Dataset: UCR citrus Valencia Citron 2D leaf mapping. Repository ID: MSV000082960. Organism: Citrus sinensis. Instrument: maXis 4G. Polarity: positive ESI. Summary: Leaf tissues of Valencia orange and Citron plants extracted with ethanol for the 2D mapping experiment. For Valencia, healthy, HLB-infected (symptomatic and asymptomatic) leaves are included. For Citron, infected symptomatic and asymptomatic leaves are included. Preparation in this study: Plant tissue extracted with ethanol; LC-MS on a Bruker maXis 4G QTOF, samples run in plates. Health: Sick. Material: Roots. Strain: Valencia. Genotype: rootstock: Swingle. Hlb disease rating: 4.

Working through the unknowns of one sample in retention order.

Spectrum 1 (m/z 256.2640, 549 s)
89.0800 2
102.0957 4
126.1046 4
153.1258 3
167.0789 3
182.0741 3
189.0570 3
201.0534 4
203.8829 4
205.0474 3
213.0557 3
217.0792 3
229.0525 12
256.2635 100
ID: Tentative composition C16H34NO+. A better scan would help confirm this.

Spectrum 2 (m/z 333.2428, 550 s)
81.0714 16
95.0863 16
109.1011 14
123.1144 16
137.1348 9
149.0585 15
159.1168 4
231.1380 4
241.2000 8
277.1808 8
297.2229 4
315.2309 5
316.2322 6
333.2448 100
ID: Composition C21H33O3+; not identified further.

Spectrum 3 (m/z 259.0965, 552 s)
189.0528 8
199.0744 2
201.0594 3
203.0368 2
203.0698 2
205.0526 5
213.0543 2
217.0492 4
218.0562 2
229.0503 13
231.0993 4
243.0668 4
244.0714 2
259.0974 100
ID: Composition C15H15O4+; not identified further.

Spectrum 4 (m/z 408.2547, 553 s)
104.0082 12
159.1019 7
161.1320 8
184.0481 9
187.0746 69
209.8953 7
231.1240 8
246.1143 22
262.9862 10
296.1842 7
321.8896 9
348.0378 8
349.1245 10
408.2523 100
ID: Tentative composition C26H34NO3+. A better scan would help confirm this.

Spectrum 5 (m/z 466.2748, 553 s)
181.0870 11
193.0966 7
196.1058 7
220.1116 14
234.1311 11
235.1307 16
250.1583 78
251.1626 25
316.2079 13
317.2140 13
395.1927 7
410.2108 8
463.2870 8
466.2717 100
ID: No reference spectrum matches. Formula: undetermined. Losses from the precursor: C4H8 to 410.2108.

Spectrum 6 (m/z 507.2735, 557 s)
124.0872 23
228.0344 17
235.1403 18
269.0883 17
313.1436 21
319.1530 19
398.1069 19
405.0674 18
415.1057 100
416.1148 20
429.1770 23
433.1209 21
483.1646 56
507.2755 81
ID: Tentative composition C31H39O6+. A better scan would help confirm this. Some main peaks are unassigned, so the spectrum may be mixed.

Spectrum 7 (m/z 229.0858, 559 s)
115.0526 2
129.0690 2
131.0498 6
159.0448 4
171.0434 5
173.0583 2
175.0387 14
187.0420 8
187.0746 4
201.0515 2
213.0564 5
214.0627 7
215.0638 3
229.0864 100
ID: Likely formula C14H12O3 ([M+H]+, ion C14H13O3+). A better scan would help confirm this. Estimated probability 0.80.
Peak assignments: 229.0864 = precursor; 214.0627 = C13H10O3+•; 175.0387 = C10H7O3+ (C4H6 lost); 171.0434 = C11H7O2+ (C3H6O lost); 159.0448 = C10H7O2+ (C4H6O lost); 131.0498 = C9H7O+ (C5H6O2 lost)
Possible structures for C14H12O3 [M+H]+ (probability): 0.08 Seselin, CC1(C)C=Cc2c(ccc3ccc(=O)oc23)O1; 0.07 angenomalin, C=C(C)C1Cc2c(ccc3ccc(=O)oc23)O1; 0.85 none of these

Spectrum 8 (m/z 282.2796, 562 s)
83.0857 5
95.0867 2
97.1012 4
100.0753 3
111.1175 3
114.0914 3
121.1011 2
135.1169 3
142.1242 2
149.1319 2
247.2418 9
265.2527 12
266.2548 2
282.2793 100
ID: Likely formula C18H35NO ([M+H]+, ion C18H36NO+). Likely class: Fatty Acyls. Estimated probability 0.87.
Peak assignments: 282.2793 = precursor; 265.2527 = C18H33O+ (NH3 lost); 247.2418 = C18H31+ (H2O + NH3 lost); 149.1319 = C11H17+; 135.1169 = C10H15+; 121.1011 = C9H13+; 114.0914 = C6H12NO+; 111.1175 = C8H15+; 100.0753 = C5H10NO+; 97.1012 = C7H13+; 83.0857 = C6H11+

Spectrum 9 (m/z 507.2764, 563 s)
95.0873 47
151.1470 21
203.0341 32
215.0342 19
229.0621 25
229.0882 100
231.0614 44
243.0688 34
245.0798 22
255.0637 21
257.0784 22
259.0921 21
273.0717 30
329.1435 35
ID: Tentative composition C31H39O6+. A better scan would help confirm this.

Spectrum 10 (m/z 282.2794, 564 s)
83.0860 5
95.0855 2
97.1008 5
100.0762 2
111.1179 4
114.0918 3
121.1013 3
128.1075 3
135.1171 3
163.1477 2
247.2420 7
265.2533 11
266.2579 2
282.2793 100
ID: Likely formula C18H35NO ([M+H]+, ion C18H36NO+). Likely class: Fatty Acyls. Estimated probability 0.87.
Peak assignments: 282.2793 = precursor; 265.2533 = C18H33O+ (NH3 lost); 247.2420 = C18H31+ (H2O + NH3 lost); 135.1171 = C10H15+; 128.1075 = C7H14NO+; 121.1013 = C9H13+; 114.0918 = C6H12NO+; 111.1179 = C8H15+; 100.0762 = C5H10NO+; 97.1008 = C7H13+; 95.0855 = C7H11+; 83.0860 = C6H11+

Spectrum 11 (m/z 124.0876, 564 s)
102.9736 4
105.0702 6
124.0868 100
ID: Tentative composition C6H10N3+. A better scan would help confirm this.

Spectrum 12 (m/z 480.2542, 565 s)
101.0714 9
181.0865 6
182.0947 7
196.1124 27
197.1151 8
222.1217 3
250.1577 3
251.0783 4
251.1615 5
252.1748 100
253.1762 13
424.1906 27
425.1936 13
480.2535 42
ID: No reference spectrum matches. Formula: undetermined. Losses from the precursor: C4H8 to 424.1906. Fragments with one fitting formula: 101.0714 C4H9N2O+.

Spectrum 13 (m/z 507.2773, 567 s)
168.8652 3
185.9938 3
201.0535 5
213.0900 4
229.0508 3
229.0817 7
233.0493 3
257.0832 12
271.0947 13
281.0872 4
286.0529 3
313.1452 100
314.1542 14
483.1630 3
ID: Tentative composition C31H39O6+. A better scan would help confirm this. Estimated probability 0.68.
Peak assignments: 313.1452 = C19H21O4+

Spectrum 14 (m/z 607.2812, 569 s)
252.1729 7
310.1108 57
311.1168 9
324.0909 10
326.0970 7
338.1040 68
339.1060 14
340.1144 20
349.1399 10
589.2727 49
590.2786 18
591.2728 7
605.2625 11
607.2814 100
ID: Tentative composition C37H39N2O6+. Estimated probability 0.74.
Peak assignments: 607.2814 = precursor; 589.2727 = C37H37N2O5+ (H2O lost); 349.1399 = C17H21N2O6+; 338.1040 = C19H16NO5+; 324.0909 = C21H12N2O2+•; 310.1108 = C21H14N2O+•; 252.1729 = C15H24O3+•

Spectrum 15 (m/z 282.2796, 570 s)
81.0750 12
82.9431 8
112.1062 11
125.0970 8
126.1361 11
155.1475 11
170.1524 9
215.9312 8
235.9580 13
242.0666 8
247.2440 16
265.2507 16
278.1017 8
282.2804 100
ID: Tentative composition C18H36NO+.

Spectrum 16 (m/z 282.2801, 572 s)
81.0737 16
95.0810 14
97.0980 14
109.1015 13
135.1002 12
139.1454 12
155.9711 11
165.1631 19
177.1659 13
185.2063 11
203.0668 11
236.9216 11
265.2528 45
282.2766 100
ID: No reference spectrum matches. Formula: undetermined. Losses from the precursor: NH3 to 265.2528. Fragments with one fitting formula: 109.1015 C8H13+.

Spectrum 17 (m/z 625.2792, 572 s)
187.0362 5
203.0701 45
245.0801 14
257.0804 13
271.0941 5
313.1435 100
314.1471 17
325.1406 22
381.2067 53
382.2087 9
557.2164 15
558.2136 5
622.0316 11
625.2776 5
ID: Tentative composition C38H41O8+. A better scan would help confirm this. Estimated probability 0.73.
Peak assignments: 625.2776 = precursor; 557.2164 = C33H33O8+ (C5H8 lost); 381.2067 = C24H29O4+; 313.1435 = C19H21O4+; 257.0804 = C15H13O4+; 245.0801 = C14H13O4+; 203.0701 = C12H11O3+

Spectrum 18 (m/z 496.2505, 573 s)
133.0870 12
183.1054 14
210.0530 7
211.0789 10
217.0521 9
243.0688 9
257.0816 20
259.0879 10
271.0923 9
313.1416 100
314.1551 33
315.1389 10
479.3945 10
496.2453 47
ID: Tentative composition C32H34NO4+. A better scan would help confirm this.

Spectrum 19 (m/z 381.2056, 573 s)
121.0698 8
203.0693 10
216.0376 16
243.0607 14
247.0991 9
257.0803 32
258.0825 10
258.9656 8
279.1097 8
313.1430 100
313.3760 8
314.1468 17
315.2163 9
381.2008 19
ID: Likely formula C24H28O4 ([M+H]+, ion C24H29O4+). Likely class: Coumarins and derivatives. A better scan would help confirm this. Estimated probability 0.80.
Peak assignments: 313.1430 = C19H21O4+ (C5H8 lost); 257.0803 = C15H13O4+
Possible structures for C24H28O4 [M+H]+ (probability): 0.34 Ponfolin, C=CC(C)(C)Oc1c2c(c(C(C)(C)C=C)c3oc(=O)ccc13)OC(C)(C)C=C2; 0.04 Clausarin, C=CC(C)(C)c1cc2c(O)c3c(c(C(C)(C)C=C)c2oc1=O)OC(C)(C)C=C3; 0.62 none of these

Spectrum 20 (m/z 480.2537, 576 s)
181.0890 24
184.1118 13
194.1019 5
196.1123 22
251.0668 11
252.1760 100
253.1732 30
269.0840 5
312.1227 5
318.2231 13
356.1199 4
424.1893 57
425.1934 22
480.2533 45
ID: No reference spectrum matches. Tentative formulas, best first: C24H38N3O5S+, score 0.28.

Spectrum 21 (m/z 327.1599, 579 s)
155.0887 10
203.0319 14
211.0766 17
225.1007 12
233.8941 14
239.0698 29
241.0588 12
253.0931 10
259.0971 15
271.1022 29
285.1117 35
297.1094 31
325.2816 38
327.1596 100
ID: Likely formula C20H22O4 ([M+H]+, ion C20H23O4+).

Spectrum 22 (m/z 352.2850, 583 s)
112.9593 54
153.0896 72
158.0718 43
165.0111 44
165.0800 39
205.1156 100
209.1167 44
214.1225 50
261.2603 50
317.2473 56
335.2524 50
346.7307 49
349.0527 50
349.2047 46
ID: Tentative composition C21H38NO3+. Some main peaks are unassigned, so the spectrum may be mixed.

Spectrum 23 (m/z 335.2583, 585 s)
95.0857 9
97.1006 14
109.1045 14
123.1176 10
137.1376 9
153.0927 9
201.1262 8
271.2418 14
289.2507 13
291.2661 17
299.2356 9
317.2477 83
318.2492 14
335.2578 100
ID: Composition C21H35O3+; not identified further. A better scan would help confirm this. Estimated probability 0.97.
Peak assignments: 335.2578 = precursor; 317.2477 = C21H33O2+ (H2O lost); 271.2418 = C20H31+ (CH2O2 + H2O lost); 123.1176 = C9H15+; 97.1006 = C7H13+; 95.0857 = C7H11+
Possible structures for C21H34O3 [M+H]+ (probability): 0.09 CC(=O)C1(O)CCC2C3CCC4CC(O)CCC4(C)C3CCC21C; 0.04 CC(O)C1CCC2C3CCC4CCCCC4(C)C3CCC12C(=O)O; 0.04 CC1(C(=O)O)CCCC2(C)C3CCC4(C)CC3(CCC12)CC4(C)O; 0.83 none of these

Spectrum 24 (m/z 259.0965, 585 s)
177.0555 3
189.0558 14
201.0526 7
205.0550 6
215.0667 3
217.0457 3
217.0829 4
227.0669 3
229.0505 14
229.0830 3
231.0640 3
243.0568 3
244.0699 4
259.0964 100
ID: Composition C15H15O4+; not identified further.

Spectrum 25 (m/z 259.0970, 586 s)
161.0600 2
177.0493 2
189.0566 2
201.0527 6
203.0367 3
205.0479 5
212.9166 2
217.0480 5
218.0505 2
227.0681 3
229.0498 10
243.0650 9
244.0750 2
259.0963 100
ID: Composition C15H15O4+; not identified further.

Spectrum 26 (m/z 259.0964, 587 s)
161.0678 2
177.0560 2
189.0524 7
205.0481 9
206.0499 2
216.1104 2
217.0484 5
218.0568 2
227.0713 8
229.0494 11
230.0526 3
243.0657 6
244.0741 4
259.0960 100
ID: Composition C15H15O4+; not identified further.

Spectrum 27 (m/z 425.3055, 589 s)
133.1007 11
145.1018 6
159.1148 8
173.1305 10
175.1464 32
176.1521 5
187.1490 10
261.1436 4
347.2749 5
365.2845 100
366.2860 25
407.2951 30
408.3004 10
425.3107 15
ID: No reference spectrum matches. Formula: undetermined. Losses from the precursor: H2O to 407.2951, C2H4O2 to 365.2845. Fragments with one fitting formula: 145.1018 C11H13+, 133.1007 C10H13+.

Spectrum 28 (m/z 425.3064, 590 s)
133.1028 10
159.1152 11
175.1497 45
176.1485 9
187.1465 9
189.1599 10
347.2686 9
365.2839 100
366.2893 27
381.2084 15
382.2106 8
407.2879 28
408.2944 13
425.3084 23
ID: Tentative composition C28H41O3+.

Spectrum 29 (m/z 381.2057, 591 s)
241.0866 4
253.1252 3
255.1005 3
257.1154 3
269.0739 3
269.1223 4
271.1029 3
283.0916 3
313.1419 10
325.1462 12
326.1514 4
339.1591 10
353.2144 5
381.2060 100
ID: Composition C24H29O4+; not identified further.
